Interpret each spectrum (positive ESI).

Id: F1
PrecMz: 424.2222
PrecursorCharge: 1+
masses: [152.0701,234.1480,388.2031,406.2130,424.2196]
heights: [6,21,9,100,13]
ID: C23H35ClNO4+; most likely C23H34ClNO4 as [M+H]+. No structure assigned. (p = 0.89). Retention 471 s.
Peaks: 152.0701 C8H10NO2+ | 234.1480 C14H20NO2+ (C9H15ClO2 lost) | 388.2031 C23H31ClNO2+ (2 H2O lost) | 406.2130 C23H33ClNO3+ (H2O lost) | 424.2196 C23H35ClNO4+ precursor

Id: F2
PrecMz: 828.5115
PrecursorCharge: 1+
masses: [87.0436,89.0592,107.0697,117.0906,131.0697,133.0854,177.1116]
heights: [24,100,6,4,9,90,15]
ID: Likely OCCOCCOCCOCCOCCOCCOCCOCCOCCOCCOCCOCCOCCOCCOCCOCCOCCOCCO (C36H74O19, [M+NH4]+). Likely class: Organooxygen compounds. (p = 0.70). Retention 474 s.
Peaks: 87.0436 C4H7O2+ | 89.0592 C4H9O2+ (*CCOCCO) | 107.0697 C4H11O3+ (*OCCOCCO) | 117.0906 C6H13O2+ | 131.0697 C6H11O3+ | 133.0854 C6H13O3+ (*CCOCCOCCO) | 177.1116 C8H17O4+ (*CCOCCOCCOCCO)
Possible structures for C36H74O19 [M+NH4]+ (probability): OCCOCCOCCOCCOCCOCCOCCOCCOCCOCCOCCOCCOCCOCCOCCOCCOCCOCCO 70% | not listed 30%

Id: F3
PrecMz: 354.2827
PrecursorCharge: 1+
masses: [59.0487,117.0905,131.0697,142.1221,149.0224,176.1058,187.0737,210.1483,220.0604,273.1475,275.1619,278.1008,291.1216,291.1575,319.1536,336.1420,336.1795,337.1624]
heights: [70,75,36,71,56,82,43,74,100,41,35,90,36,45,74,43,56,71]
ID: Ion formula probably C17H40NO6+. This spectrum alone may not be enough to confirm it. Retention 477 s.

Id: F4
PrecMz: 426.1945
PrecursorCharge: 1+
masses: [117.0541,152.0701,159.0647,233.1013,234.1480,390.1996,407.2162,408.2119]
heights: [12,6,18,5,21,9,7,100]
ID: The ion is C17H32NO11+. A better scan would help confirm this. Much of the strong signal is not assigned to this ion. Retention 478 s.

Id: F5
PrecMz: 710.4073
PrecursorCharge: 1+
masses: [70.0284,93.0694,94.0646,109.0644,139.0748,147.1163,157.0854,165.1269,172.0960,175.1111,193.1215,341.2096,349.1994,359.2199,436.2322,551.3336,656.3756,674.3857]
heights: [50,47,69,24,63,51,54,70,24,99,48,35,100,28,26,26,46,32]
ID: Ion formula probably C37H60NO12+. (p = 0.82). Retention 480 s.
Peaks: 70.0284 C3H4NO+ | 93.0694 C7H9+ | 94.0646 C6H8N+ | 109.0644 C7H9O+ | 139.0748 C8H11O2+ | 147.1163 C11H15+ | 157.0854 C8H13O3+ | 165.1269 C11H17O+ | 172.0960 C8H14NO3+ | 175.1111 C12H15O+ | 193.1215 C12H17O2+ | 341.2096 C22H29O3+ | 349.1994 C20H29O5+ | 359.2199 C22H31O4+ | 436.2322 C23H34NO7+ | 551.3336 C34H47O6+ (C3H13NO6 lost) | 656.3756 C37H54NO9+ (3 H2O lost) | 674.3857 C37H56NO10+ (2 H2O lost)

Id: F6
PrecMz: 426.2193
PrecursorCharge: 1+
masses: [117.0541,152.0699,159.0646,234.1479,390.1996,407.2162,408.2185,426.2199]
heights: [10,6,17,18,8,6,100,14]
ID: By mass alone: 159.0646 C7H11O4+, 152.0699 C8H10NO2+, 117.0541 C5H9O3+. No formula scored well. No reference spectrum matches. Retention 481 s.

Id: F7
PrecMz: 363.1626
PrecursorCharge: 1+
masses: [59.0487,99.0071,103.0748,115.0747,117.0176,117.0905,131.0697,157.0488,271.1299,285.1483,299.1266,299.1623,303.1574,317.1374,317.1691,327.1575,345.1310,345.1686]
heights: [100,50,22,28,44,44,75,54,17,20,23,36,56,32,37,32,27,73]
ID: Ion formula probably C16H27O9+. (p = 0.52). Retention 489 s.
Peaks: 59.0487 C3H7O+ | 99.0071 C4H3O3+ | 103.0748 C5H11O2+ | 115.0747 C6H11O2+ | 117.0176 C4H5O4+ | 117.0905 C6H13O2+ | 131.0697 C6H11O3+ | 157.0488 C7H9O4+

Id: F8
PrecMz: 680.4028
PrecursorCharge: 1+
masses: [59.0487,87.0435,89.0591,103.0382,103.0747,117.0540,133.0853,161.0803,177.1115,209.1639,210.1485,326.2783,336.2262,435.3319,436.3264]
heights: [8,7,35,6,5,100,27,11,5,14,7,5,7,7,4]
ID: [M+NH4]+ of C29H58O16; best candidate, uncertain: COC(=O)COCCOCCOCCOCCOCCOCCOCCOCCOCCOCCOCCOCCOCCO. Likely class: Carboxylic acids and derivatives. (p = 0.65). Retention 491 s.
Peaks: 59.0487 C3H7O+ | 87.0435 C4H7O2+ | 89.0591 C4H9O2+ | 103.0382 C4H7O3+ | 103.0747 C5H11O2+ | 117.0540 C5H9O3+ | 133.0853 C6H13O3+ | 161.0803 C7H13O4+ | 177.1115 C8H17O4+ | 210.1485 C12H20NO2+ | 436.3264 C22H46NO7+
Possible structures for C29H58O16 [M+NH4]+ (probability): COC(=O)COCCOCCOCCOCCOCCOCCOCCOCCOCCOCCOCCOCCOCCO 65% | O=C(O)CCOCCOCCOCCOCCOCCOCCOCCOCCOCCOCCOCCOCCOCCO 3% | not listed 32%

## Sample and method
Source given for the study: environmental samples
Instrument: LTQ Orbitrap Elite
Study design: Bulk seawater dissolved organic matter from a diatom bloom time series (SeaScape2019 Bloom 1+2) was profiled by non-targeted metabolomics. Samples were collected on successive days, with blanks and QC runs.
This injection: material: bulk seawater dissolved organic matter; extract: solid phase extraction, PPL 200 mg
Study: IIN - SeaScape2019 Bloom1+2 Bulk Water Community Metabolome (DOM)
